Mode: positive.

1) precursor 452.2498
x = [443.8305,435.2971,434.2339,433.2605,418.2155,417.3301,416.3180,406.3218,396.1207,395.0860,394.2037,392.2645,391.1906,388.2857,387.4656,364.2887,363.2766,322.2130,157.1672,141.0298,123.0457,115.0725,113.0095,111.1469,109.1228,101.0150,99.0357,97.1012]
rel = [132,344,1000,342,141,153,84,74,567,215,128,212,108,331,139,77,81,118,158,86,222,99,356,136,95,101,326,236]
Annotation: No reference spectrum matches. No confident formula. Fragments with one fitting formula: 141.0298 C5H5N2O3+, 97.1012 C7H13+. RT = 212 s

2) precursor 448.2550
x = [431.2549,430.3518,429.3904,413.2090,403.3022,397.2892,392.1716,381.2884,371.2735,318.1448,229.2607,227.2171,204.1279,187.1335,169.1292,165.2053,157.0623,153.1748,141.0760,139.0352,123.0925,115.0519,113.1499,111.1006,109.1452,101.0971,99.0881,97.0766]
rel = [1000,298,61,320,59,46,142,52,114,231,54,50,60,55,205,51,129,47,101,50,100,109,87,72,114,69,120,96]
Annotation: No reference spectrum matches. No confident formula. Fragments with one fitting formula: 123.0925 C7H11N2+, 97.0766 C5H9N2+. RT = 226 s

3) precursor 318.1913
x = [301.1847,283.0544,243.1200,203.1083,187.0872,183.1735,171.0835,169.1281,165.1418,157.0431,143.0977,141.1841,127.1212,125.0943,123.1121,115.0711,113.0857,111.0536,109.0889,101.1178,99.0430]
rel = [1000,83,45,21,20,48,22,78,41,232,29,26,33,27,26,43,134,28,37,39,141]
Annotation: Ion formula C15H28NO6+; adduct and structure open. A better scan would help confirm this. Some main peaks are unassigned, so the spectrum may be mixed. RT = 216 s

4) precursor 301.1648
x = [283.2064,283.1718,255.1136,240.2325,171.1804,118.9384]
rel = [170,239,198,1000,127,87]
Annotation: Tentative composition C15H25O6+. This ion alone may not settle the call. RT = 219 s

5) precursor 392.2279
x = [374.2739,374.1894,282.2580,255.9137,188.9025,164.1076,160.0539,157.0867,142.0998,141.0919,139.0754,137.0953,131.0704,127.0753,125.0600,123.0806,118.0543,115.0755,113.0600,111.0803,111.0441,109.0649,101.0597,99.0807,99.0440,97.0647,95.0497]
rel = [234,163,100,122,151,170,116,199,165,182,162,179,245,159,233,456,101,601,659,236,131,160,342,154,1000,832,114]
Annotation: Tentative composition C18H34NO8+. Confidence 0.64. RT = 224 s.
Annotated peaks: 95.0497: C6H7O+ | 97.0647: C6H9O+ | 99.0440: C5H7O2+ | 99.0807: C6H11O+ | 101.0597: C5H9O2+ | 109.0649: C7H9O+ | 111.0441: C6H7O2+ | 111.0803: C7H11O+ | 113.0600: C6H9O2+ | 115.0755: C6H11O2+ | 123.0806: C8H11O+ | 125.0600: C7H9O2+ | 127.0753: C7H11O2+ | 131.0704: C6H11O3+ | 137.0953: C9H13O+ | 139.0754: C8H11O2+ | 141.0919: C8H13O2+ | 157.0867: C8H13O3+ | 164.1076: C10H14NO+

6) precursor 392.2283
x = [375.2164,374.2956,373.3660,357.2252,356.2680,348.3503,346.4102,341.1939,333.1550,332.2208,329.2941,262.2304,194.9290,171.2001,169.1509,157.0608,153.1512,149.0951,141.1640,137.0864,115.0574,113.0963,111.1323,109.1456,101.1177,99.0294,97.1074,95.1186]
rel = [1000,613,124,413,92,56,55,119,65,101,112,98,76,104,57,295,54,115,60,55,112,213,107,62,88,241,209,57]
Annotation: Tentative composition C18H34NO8+. A better scan would help confirm this. RT = 237 s

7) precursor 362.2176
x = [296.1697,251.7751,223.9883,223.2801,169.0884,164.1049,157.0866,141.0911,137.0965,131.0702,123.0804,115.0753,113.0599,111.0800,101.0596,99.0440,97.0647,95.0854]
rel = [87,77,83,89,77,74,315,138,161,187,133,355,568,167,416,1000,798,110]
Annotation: Ion C17H32NO7+, likely [M+NH4]+ of C17H28O7; structure open. Confidence 0.79. RT = 231 s.
Annotated peaks: 95.0854: C7H11+ | 97.0647: C6H9O+ | 99.0440: C5H7O2+ | 101.0596: C5H9O2+ | 111.0800: C7H11O+ | 113.0599: C6H9O2+ | 115.0753: C6H11O2+ | 123.0804: C8H11O+ | 131.0702: C6H11O3+ | 137.0965: C9H13O+ | 141.0911: C8H13O2+ | 157.0866: C8H13O3+ | 296.1697: C12H26NO7+ loss of C5H6

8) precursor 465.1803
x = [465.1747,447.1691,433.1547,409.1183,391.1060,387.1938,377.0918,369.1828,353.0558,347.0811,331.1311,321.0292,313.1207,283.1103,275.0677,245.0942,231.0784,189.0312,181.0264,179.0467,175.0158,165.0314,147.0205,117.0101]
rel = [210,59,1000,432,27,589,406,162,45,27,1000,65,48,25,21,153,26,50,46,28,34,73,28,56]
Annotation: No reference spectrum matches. Formula candidates: C20H35O8P2+, score 0.59. The first would be C20H34O8P2 as [M+H]+. Under C20H35O8P2+: assigned ions: 447.1691 C20H33O7P2+, 433.1547 C19H31O7P2+, 409.1183 C16H27O8P2+, 377.0918 C15H23O7P2+, 369.1828 C19H30O5P+, 353.0558 C12H19O8P2+, 321.0292 C11H15O7P2+, 313.1207 C15H22O5P+, 245.0942 C11H18O4P+, 189.0312 C7H10O4P+, 181.0264 C5H10O5P+, 165.0314 C5H10O4P+. Precursor loses CH4O to 433.1547, C4H8 to 409.1183. RT = 234 s

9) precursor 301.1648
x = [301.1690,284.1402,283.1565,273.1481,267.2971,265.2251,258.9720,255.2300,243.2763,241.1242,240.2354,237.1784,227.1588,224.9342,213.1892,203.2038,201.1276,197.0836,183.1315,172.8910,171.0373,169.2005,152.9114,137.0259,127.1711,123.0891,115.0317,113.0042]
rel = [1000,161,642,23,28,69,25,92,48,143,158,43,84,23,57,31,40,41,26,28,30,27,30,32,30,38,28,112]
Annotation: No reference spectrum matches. Formula candidates: C16H21N4O2+, score 0.69. The first would be C16H20N4O2 as [M+H]+. Under C16H21N4O2+: fragment formulas: 284.1402 C16H18N3O2+, 283.1565 C16H19N4O+, 201.1276 C14H17O+. RT = 228 s

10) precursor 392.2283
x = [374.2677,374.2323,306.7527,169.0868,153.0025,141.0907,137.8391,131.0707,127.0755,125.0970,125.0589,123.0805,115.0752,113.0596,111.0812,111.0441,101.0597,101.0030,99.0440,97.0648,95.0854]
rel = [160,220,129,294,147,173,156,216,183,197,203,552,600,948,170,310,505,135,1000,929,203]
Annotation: Tentative composition C18H34NO8+. Confidence 0.64. RT = 236 s.
Annotated peaks: 95.0854: C7H11+ | 97.0648: C6H9O+ | 99.0440: C5H7O2+ | 101.0597: C5H9O2+ | 111.0441: C6H7O2+ | 111.0812: C7H11O+ | 113.0596: C6H9O2+ | 115.0752: C6H11O2+ | 123.0805: C8H11O+ | 125.0589: C7H9O2+ | 125.0970: C8H13O+ | 127.0755: C7H11O2+ | 131.0707: C6H11O3+ | 141.0907: C8H13O2+ | 153.0025: C3H5O7+ | 169.0868: C9H13O3+

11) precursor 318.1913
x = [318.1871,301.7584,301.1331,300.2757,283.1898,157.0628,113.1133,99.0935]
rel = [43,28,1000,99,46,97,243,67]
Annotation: Tentative composition C15H28NO6+. A better scan would help confirm this. Some main peaks are unassigned, so the spectrum may be mixed. RT = 228 s

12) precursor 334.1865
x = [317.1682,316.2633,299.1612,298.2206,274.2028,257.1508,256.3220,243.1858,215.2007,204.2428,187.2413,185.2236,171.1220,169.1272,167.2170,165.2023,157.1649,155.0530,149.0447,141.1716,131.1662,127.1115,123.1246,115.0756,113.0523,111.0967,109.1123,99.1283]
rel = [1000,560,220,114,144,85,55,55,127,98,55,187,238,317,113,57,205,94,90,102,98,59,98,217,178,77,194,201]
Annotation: Tentative composition C15H28NO7+. A better scan would help confirm this. Some main peaks are unassigned, so the spectrum may be mixed. RT = 231 s

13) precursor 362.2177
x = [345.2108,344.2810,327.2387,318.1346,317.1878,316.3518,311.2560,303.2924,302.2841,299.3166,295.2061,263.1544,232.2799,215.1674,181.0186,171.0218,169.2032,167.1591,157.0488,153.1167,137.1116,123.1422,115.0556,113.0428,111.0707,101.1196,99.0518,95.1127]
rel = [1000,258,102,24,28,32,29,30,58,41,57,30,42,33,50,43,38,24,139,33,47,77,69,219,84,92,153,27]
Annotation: Ion formula C17H32NO7+; adduct and structure open. A better scan would help confirm this. Some main peaks are unassigned, so the spectrum may be mixed. RT = 217 s

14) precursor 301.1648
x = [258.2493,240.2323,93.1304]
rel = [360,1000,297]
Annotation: Tentative composition C15H25O6+. This ion alone may not settle the call. RT = 228 s

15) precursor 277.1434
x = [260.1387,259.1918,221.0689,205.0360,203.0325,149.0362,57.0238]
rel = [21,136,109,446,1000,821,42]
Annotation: Ion formula C16H21O4+; adduct and structure open. A better scan would help confirm this. Some main peaks are unassigned, so the spectrum may be mixed. RT = 232 s

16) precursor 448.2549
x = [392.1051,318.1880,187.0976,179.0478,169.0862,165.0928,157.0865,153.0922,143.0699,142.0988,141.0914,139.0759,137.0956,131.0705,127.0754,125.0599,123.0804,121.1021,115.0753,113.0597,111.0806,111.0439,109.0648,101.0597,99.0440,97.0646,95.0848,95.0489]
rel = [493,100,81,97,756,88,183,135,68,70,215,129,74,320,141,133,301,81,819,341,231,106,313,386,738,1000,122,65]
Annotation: Tentative composition C21H38NO9+. Confidence 0.59. RT = 237 s.
Annotated peaks: 95.0489: C6H7O+ | 95.0848: C7H11+ | 97.0646: C6H9O+ | 99.0440: C5H7O2+ | 101.0597: C5H9O2+ | 109.0648: C7H9O+ | 111.0439: C6H7O2+ | 111.0806: C7H11O+ | 113.0597: C6H9O2+ | 115.0753: C6H11O2+ | 121.1021: C9H13+ | 123.0804: C8H11O+ | 125.0599: C7H9O2+ | 127.0754: C7H11O2+ | 131.0705: C6H11O3+ | 137.0956: C9H13O+ | 139.0759: C8H11O2+ | 141.0914: C8H13O2+ | 143.0699: C7H11O3+ | 157.0865: C8H13O3+ | 169.0862: C9H13O3+ | 187.0976: C9H15O4+

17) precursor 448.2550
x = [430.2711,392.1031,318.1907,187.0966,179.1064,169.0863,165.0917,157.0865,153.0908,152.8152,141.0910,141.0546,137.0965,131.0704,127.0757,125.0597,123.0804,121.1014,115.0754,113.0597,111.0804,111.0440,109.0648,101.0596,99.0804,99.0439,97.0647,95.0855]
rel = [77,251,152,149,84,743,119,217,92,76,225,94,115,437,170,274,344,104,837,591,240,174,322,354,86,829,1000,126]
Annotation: Tentative composition C21H38NO9+. Confidence 0.59. RT = 226 s.
Annotated peaks: 95.0855: C7H11+ | 97.0647: C6H9O+ | 99.0439: C5H7O2+ | 99.0804: C6H11O+ | 101.0596: C5H9O2+ | 109.0648: C7H9O+ | 111.0440: C6H7O2+ | 111.0804: C7H11O+ | 113.0597: C6H9O2+ | 115.0754: C6H11O2+ | 121.1014: C9H13+ | 123.0804: C8H11O+ | 125.0597: C7H9O2+ | 127.0757: C7H11O2+ | 131.0704: C6H11O3+ | 137.0965: C9H13O+ | 141.0546: C7H9O3+ | 141.0910: C8H13O2+ | 153.0908: C9H13O2+ | 157.0865: C8H13O3+ | 165.0917: C10H13O2+ | 169.0863: C9H13O3+ | 179.1064: C11H15O2+ | 187.0966: C9H15O4+ | 318.1907: C15H28NO6+

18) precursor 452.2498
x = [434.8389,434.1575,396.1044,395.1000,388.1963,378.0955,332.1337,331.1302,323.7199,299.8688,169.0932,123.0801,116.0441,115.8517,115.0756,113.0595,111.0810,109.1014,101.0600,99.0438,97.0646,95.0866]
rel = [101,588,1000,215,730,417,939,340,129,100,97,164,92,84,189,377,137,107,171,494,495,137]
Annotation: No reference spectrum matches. No confident formula. Fragments with one fitting formula: 115.0756 C6H11O2+, 111.0810 C7H11O+, 109.1014 C8H13+, 101.0600 C5H9O2+. RT = 211 s

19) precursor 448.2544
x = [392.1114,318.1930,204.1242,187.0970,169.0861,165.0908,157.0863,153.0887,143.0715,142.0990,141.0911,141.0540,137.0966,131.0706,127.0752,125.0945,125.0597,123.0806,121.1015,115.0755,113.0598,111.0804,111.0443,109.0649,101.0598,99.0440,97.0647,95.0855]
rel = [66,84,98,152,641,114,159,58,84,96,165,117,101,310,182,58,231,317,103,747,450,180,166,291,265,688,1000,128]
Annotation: Tentative composition C21H38NO9+. Confidence 0.59. RT = 209 s.
Annotated peaks: 95.0855: C7H11+ | 97.0647: C6H9O+ | 99.0440: C5H7O2+ | 101.0598: C5H9O2+ | 109.0649: C7H9O+ | 111.0443: C6H7O2+ | 111.0804: C7H11O+ | 113.0598: C6H9O2+ | 115.0755: C6H11O2+ | 121.1015: C9H13+ | 123.0806: C8H11O+ | 125.0597: C7H9O2+ | 127.0752: C7H11O2+ | 131.0706: C6H11O3+ | 137.0966: C9H13O+ | 141.0540: C7H9O3+ | 141.0911: C8H13O2+ | 157.0863: C8H13O3+ | 165.0908: C10H13O2+ | 169.0861: C9H13O3+ | 187.0970: C9H15O4+ | 204.1242: C9H18NO4+ | 318.1930: C15H28NO6+

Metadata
Organism: Homo sapiens
Instrument: LTQ Velos ETD
Sample: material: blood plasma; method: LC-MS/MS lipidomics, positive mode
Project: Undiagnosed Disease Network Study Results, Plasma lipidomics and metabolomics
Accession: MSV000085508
